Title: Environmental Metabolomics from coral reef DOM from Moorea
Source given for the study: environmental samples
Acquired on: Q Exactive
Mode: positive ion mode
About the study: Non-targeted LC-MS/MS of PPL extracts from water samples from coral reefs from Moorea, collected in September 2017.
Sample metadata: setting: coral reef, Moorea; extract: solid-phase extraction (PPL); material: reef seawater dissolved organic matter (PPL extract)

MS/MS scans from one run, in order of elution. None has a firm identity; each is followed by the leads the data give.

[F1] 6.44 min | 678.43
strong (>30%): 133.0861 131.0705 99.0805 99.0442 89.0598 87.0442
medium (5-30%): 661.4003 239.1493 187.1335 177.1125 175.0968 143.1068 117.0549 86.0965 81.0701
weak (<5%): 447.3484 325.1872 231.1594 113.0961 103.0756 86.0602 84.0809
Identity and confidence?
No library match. Formula: undetermined. Small ions: 143.1068 C8H15O2+, 133.0861 C6H13O3+, 131.0705 C6H11O3+, 117.0549 C5H9O3+, 99.0805 C6H11O+, 99.0442 C5H7O2+, 89.0598 C4H9O2+, 87.0442 C4H7O2+, 86.0965 C5H12N+, 81.0701 C6H9+. Often a marker: 133.0861 (polyethylene glycol unit), 89.0598 (polyethylene glycol unit); isomers are possible.

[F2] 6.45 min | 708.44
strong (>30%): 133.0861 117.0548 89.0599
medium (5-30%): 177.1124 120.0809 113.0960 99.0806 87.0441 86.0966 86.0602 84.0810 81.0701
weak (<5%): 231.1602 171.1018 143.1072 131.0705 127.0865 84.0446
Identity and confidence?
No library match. Formula: undetermined. Small ions: 133.0861 C6H13O3+, 120.0809 C8H10N+, 117.0548 C5H9O3+, 113.0960 C7H13O+, 99.0806 C6H11O+, 89.0599 C4H9O2+, 87.0441 C4H7O2+, 86.0966 C5H12N+, 86.0602 C4H8NO+, 84.0810 C5H10N+, 81.0701 C6H9+. Often a marker: 133.0861 (polyethylene glycol unit), 89.0599 (polyethylene glycol unit); isomers are possible.

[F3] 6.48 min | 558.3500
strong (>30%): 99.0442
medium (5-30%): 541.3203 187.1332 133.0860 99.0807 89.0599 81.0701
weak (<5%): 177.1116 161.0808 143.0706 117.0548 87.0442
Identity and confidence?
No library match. Formula: undetermined. Small ions: 133.0860 C6H13O3+, 99.0807 C6H11O+, 99.0442 C5H7O2+, 89.0599 C4H9O2+, 81.0701 C6H9+. Often a marker: 89.0599 (polyethylene glycol unit); isomers are possible.

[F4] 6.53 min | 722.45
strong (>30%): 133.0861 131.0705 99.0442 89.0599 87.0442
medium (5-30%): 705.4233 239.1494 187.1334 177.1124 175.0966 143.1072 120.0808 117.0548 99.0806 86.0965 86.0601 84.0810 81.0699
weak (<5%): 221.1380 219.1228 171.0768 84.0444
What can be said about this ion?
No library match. Formula: undetermined. Small ions: 143.1072 C8H15O2+, 133.0861 C6H13O3+, 131.0705 C6H11O3+, 120.0808 C8H10N+, 117.0548 C5H9O3+, 99.0806 C6H11O+, 99.0442 C5H7O2+, 89.0599 C4H9O2+, 87.0442 C4H7O2+, 86.0965 C5H12N+, 86.0601 C4H8NO+, 84.0810 C5H10N+, 81.0699 C6H9+. Often a marker: 133.0861 (polyethylene glycol unit), 89.0599 (polyethylene glycol unit); isomers are possible.

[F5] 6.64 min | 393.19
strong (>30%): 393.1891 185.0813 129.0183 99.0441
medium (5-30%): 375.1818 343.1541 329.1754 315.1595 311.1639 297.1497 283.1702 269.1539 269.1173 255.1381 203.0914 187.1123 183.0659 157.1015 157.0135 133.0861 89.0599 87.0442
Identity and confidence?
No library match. Formula: undetermined. Small ions: 157.1015 C12H13+, 157.0135 C6H5O5+, 133.0861 C6H13O3+, 129.0183 C5H5O4+, 99.0441 C5H7O2+, 89.0599 C4H9O2+, 87.0442 C4H7O2+. Often a marker: 89.0599 (polyethylene glycol unit); isomers are possible.

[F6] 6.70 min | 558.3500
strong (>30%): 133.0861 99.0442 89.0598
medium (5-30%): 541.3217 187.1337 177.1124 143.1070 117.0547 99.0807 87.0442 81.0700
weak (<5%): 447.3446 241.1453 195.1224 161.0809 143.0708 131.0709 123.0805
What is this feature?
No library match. Formula: undetermined. Small ions: 143.1070 C8H15O2+, 133.0861 C6H13O3+, 117.0547 C5H9O3+, 99.0807 C6H11O+, 99.0442 C5H7O2+, 89.0598 C4H9O2+, 87.0442 C4H7O2+, 81.0700 C6H9+. Often a marker: 133.0861 (polyethylene glycol unit), 89.0598 (polyethylene glycol unit); isomers are possible.

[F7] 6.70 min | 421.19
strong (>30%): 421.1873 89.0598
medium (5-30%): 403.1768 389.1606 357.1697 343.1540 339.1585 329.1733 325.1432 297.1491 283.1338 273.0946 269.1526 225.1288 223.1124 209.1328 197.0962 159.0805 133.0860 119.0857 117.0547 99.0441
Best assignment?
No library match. Formula: undetermined. Small ions: 133.0860 C6H13O3+, 119.0857 C9H11+, 117.0547 C5H9O3+, 99.0441 C5H7O2+, 89.0598 C4H9O2+. Often a marker: 133.0860 (polyethylene glycol unit), 89.0598 (polyethylene glycol unit); isomers are possible.

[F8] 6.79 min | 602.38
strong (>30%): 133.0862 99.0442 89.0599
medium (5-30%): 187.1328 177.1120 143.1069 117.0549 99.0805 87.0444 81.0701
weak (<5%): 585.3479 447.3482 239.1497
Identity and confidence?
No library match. Formula: undetermined. Small ions: 143.1069 C8H15O2+, 133.0862 C6H13O3+, 117.0549 C5H9O3+, 99.0805 C6H11O+, 99.0442 C5H7O2+, 89.0599 C4H9O2+, 87.0444 C4H7O2+, 81.0701 C6H9+. Often a marker: 133.0862 (polyethylene glycol unit), 89.0599 (polyethylene glycol unit); isomers are possible.

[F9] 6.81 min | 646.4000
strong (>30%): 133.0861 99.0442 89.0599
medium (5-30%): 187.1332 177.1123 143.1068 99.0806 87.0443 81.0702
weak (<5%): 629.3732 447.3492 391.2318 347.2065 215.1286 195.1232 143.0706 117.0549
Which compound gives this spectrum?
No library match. Formula: undetermined. Small ions: 143.1068 C8H15O2+, 133.0861 C6H13O3+, 99.0806 C6H11O+, 99.0442 C5H7O2+, 89.0599 C4H9O2+, 87.0443 C4H7O2+, 81.0702 C6H9+. Often a marker: 133.0861 (polyethylene glycol unit), 89.0599 (polyethylene glycol unit); isomers are possible.

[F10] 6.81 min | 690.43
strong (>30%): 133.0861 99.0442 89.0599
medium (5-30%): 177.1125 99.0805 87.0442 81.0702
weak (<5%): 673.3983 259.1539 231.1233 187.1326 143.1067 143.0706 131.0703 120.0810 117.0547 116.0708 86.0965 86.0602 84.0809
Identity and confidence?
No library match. Formula: undetermined. Small ions: 133.0861 C6H13O3+, 99.0805 C6H11O+, 99.0442 C5H7O2+, 89.0599 C4H9O2+, 87.0442 C4H7O2+, 81.0702 C6H9+. Often a marker: 133.0861 (polyethylene glycol unit), 89.0599 (polyethylene glycol unit); isomers are possible.

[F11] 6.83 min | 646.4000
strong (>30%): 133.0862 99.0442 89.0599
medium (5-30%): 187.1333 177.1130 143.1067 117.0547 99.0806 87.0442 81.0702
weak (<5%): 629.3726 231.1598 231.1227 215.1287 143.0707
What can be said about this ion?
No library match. Formula: undetermined. Small ions: 143.1067 C8H15O2+, 133.0862 C6H13O3+, 117.0547 C5H9O3+, 99.0806 C6H11O+, 99.0442 C5H7O2+, 89.0599 C4H9O2+, 87.0442 C4H7O2+, 81.0702 C6H9+. Often a marker: 133.0862 (polyethylene glycol unit), 89.0599 (polyethylene glycol unit); isomers are possible.

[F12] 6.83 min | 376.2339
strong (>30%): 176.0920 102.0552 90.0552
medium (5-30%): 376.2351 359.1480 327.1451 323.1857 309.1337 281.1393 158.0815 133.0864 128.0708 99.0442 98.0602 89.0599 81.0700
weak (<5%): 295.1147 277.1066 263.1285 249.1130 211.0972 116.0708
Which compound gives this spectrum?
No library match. Formula: undetermined. Small ions: 158.0815 C7H12NO3+, 133.0864 C6H13O3+, 128.0708 C6H10NO2+, 102.0552 C4H8NO2+, 99.0442 C5H7O2+, 98.0602 C5H8NO+, 90.0552 C3H8NO2+, 89.0599 C4H9O2+, 81.0700 C6H9+.

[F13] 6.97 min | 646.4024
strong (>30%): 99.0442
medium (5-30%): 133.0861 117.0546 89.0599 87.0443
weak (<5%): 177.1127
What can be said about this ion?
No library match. Formula: undetermined. Small ions: 133.0861 C6H13O3+, 117.0546 C5H9O3+, 99.0442 C5H7O2+, 89.0599 C4H9O2+, 87.0443 C4H7O2+. Often a marker: 89.0599 (polyethylene glycol unit); isomers are possible.

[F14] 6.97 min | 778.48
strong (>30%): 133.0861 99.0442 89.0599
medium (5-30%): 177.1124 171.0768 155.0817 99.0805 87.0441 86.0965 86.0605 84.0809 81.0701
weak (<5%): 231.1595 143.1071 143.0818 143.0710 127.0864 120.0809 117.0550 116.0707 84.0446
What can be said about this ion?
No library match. Formula: undetermined. Small ions: 171.0768 C7H11N2O3+, 155.0817 C7H11N2O2+, 133.0861 C6H13O3+, 99.0805 C6H11O+, 99.0442 C5H7O2+, 89.0599 C4H9O2+, 87.0441 C4H7O2+, 86.0965 C5H12N+, 86.0605 C4H8NO+, 84.0809 C5H10N+, 81.0701 C6H9+. Often a marker: 133.0861 (polyethylene glycol unit), 89.0599 (polyethylene glycol unit); isomers are possible.

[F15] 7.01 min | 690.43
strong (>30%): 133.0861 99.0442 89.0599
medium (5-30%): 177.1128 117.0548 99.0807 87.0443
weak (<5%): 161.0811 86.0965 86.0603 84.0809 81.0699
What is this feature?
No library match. Formula: undetermined. Small ions: 133.0861 C6H13O3+, 117.0548 C5H9O3+, 99.0807 C6H11O+, 99.0442 C5H7O2+, 89.0599 C4H9O2+, 87.0443 C4H7O2+. Often a marker: 133.0861 (polyethylene glycol unit), 89.0599 (polyethylene glycol unit); isomers are possible.
